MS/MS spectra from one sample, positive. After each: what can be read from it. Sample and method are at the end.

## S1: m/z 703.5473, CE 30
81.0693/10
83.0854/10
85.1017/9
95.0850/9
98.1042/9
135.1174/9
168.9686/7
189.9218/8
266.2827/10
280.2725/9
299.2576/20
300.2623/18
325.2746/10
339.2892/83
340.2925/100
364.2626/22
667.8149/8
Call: The ion is C39H77NO7P+. Class: Glycerophospholipids. The selected precursor is its M+1 isotope peak. The spectrum may be mixed. tR 898 s.

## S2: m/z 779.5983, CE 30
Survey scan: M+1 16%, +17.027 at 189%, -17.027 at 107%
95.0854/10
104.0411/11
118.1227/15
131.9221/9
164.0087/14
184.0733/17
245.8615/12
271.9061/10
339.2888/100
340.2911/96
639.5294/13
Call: Probably PS O-36:0, C42H84NO9P, as [M+H]+. The selected precursor is its M+1 isotope peak. tR 898 s.

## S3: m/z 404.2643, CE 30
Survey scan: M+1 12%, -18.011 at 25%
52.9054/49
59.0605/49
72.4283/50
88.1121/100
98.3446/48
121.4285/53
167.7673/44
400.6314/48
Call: Ion formula probably C20H38NO7+. This scan alone may not settle the call. Some main peaks are unassigned, so the spectrum may be mixed. tR 898 s.

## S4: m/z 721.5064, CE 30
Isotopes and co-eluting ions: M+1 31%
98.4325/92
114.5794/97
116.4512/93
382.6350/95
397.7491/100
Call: Ion formula probably C44H70N2O4P+. This ion alone may not settle the call. Some main peaks are unassigned, so the spectrum may be mixed. tR 898 s.

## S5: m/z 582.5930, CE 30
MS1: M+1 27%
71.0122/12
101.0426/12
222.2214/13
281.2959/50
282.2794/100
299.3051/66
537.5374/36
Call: Tentatively N-[2-(hexadecanoylamino)ethyl]octadecanamide, CCCCCCCCCCCCCCCCCC(=O)NCCNC(=O)CCCCCCCCCCCCCCC or a related isomer (C36H72N2O2, [M+NH4]+). tR 898 s.
Structure candidates for C36H72N2O2 [M+NH4]+, most likely first: N-[2-(hexadecanoylamino)ethyl]octadecanamide, CCCCCCCCCCCCCCCCCC(=O)NCCNC(=O)CCCCCCCCCCCCCCC, p=64% | not listed, p=36%
Peak assignments: 299.3051 C18H39N2O+ | 282.2794 C18H36NO+ | 222.2214 C15H28N+ | 71.0122 C3H3O2+

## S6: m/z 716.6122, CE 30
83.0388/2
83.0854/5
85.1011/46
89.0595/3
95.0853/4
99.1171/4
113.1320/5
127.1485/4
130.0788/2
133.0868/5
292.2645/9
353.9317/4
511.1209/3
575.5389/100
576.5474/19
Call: Low-mass fragments fit 113.1320 C8H17+, 85.1011 C6H13+. Candidate ion formulas, none certain: C44H82N3O2S+ (70% of fragment height). The spectrum may be mixed. tR 899 s.

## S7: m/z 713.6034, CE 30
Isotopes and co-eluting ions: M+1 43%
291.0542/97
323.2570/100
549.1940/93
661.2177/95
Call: Ion formula probably C41H81N2O7+. This ion alone may not settle the call. tR 899 s.

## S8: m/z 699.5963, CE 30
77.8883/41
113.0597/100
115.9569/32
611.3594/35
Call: Ion formula probably C41H80NO7+. The selected precursor is its M+1 isotope peak. tR 899 s.

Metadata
Organism: Caenorhabditis elegans
Acquired on: Thermo Orbitrap ID-X Tribrid
Sample: time: day 1 adult; genotype: wild type; material: whole worms (day 1 adults); medium: NGM plates with OP50, 51 mM NaCl; method: positive mode lipidomics, C18; chromatography: Reversed phase; Thermo Accucore Vanquish C18+ UHPLC (100 x 2.1mm, 1.5um)
Title: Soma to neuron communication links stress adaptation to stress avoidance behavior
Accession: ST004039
